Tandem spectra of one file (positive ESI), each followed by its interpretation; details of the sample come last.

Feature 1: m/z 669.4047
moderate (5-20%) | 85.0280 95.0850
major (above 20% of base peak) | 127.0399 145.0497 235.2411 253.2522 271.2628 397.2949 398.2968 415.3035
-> Best ion formula, uncertain: C32H61O14+. Retention time: 6.8 min.
Peaks:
- m/z 85.0280 C4H5O2+
- m/z 95.0850 C7H11+
- m/z 127.0399 C6H7O3+
- m/z 145.0497 C6H9O4+
- m/z 235.2411 C17H31+
- m/z 253.2522 C17H33O+
- m/z 271.2628 C17H35O2+
- m/z 397.2949 C23H41O5+
- m/z 415.3035 C23H43O6+

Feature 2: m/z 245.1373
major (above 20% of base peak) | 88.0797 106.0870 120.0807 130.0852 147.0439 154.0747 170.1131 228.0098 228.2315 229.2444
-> Precursor loses C3H9NO2 to 154.0747. Small ions: 106.0870 C4H12NO2+. Retention time: 4.6 min.

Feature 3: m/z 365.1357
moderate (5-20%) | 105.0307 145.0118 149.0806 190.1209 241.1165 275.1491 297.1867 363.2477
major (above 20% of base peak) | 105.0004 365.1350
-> Not annotated. Retention time: 6.9 min.

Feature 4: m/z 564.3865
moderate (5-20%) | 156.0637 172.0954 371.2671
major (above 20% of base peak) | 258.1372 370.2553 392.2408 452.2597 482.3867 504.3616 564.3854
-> Precursor loses C2H4O2 to 504.3616. Retention time: 9.2 min.

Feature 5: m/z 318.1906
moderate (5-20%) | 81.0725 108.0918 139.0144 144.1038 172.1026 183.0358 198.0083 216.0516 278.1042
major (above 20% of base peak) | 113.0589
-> Small ions: 144.1038 C7H14NO2+. Retention time: 5.7 min.

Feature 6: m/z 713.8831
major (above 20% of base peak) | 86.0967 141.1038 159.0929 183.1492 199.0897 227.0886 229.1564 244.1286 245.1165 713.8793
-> Small ions: 86.0967 C5H12N+. Often a marker: 86.0967 (leucine or isoleucine immonium); isomers are possible. Retention time: 4.5 min.

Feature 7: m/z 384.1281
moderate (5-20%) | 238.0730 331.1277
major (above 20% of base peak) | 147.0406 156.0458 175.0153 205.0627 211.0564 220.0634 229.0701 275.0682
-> Precursor loses C6H10O4 to 238.0730. Retention time: 5.8 min.

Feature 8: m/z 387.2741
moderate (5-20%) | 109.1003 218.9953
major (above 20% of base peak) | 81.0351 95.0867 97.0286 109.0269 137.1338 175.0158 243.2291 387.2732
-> Best ion formula, uncertain: C21H39O6+. Retention time: 5.9 min.
Peaks:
- m/z 81.0351 C5H5O+
- m/z 95.0867 C7H11+
- m/z 97.0286 C5H5O2+
- m/z 109.0269 C6H5O2+
- m/z 109.1003 C8H13+
- m/z 137.1338 C10H17+
- m/z 387.2732 C21H39O6+ precursor

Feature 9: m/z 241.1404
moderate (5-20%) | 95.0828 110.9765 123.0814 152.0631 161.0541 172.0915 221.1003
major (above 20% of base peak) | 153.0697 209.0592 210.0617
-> Precursor loses C6H10O4 to 95.0828. Retention time: 5.6 min.

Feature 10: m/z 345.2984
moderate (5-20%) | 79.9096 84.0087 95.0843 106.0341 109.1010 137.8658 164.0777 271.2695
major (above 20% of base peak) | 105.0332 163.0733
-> Best ion formula, uncertain: C20H41O4+. This scan alone may not settle the call. Some main peaks are unassigned, so the spectrum may be mixed. Retention time: 6.9 min.

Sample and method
Source given for the study: environmental samples
Mass spectrometer: maXis
Preparation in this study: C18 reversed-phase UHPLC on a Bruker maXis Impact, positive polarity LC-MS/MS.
Material: bacterial isolate
Setting: cave
Project: Cave Bacteria Metabolic Profiling
